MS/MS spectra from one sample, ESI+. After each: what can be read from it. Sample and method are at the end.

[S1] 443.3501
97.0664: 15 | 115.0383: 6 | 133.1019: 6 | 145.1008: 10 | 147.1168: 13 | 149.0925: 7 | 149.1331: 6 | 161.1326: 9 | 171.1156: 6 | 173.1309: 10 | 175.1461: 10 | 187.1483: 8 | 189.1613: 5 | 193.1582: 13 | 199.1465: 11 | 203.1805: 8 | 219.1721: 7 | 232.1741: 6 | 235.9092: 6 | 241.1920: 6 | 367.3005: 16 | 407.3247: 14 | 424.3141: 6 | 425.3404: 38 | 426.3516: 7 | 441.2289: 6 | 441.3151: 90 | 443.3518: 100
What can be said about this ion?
The ion is C29H47O3+. A better scan would help confirm this. tR 490 s.

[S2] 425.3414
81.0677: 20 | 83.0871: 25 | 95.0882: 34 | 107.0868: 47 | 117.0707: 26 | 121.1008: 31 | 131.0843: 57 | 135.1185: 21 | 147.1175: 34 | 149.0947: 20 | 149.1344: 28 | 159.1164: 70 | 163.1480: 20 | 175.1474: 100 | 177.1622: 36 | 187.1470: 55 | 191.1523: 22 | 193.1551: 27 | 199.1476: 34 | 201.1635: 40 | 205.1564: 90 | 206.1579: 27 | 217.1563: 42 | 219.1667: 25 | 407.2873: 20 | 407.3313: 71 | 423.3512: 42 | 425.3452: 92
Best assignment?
Losses from the precursor: H2O to 407.3313. Fragments with one fitting formula: 163.1480 C12H19+, 159.1164 C12H15+, 147.1175 C11H15+, 121.1008 C9H13+. No formula scored well. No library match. tR 491 s.

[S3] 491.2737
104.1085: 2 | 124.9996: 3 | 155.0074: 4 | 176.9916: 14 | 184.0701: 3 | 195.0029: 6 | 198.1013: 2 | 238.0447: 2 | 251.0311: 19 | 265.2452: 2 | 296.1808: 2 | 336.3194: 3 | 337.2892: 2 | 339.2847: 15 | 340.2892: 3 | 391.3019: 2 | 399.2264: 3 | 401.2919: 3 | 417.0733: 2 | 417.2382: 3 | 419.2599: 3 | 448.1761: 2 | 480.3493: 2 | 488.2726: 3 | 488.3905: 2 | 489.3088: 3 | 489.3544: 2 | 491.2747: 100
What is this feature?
The ion is C22H45NaO8P+. A better scan would help confirm this. tR 499 s.

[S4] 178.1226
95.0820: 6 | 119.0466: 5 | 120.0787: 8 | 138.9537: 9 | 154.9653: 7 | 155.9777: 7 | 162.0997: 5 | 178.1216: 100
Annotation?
Best ion formula, uncertain: C11H16NO+. tR 502 s.

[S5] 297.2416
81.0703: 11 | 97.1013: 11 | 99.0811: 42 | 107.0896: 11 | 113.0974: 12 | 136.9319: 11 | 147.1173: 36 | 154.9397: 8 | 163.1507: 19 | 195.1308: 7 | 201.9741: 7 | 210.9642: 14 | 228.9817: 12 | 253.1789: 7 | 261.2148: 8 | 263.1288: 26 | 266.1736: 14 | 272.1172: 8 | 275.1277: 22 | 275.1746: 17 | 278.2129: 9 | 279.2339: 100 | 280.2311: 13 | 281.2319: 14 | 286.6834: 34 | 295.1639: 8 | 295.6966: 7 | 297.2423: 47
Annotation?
The ion is C18H33O3+. tR 499 s.

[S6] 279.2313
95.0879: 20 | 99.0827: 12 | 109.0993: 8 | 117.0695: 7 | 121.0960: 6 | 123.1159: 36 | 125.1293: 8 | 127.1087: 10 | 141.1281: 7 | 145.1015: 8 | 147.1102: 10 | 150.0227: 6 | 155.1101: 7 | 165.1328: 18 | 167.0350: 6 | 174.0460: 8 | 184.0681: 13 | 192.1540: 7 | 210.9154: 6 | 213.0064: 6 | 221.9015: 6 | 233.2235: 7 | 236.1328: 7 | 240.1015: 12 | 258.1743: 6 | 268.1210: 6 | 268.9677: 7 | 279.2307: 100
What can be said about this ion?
The ion is C18H31O2+. tR 499 s.

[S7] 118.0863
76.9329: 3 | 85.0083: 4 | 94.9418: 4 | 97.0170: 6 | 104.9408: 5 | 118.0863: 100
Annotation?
The ion is C5H12NO2+. tR 490 s.

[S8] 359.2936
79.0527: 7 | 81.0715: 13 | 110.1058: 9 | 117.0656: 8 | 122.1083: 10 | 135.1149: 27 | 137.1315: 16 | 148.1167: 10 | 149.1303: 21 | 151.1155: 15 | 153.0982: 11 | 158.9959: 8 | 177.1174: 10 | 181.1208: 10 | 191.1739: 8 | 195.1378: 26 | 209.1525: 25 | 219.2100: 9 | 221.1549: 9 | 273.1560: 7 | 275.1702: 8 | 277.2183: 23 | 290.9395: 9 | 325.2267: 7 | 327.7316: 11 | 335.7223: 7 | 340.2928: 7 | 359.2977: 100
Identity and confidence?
Fragments with one fitting formula: 117.0656 C4H9N2O2+. No formula scored well. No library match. tR 490 s.

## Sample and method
Organism or sample type: Mus musculus
Instrument: maXis
Preparation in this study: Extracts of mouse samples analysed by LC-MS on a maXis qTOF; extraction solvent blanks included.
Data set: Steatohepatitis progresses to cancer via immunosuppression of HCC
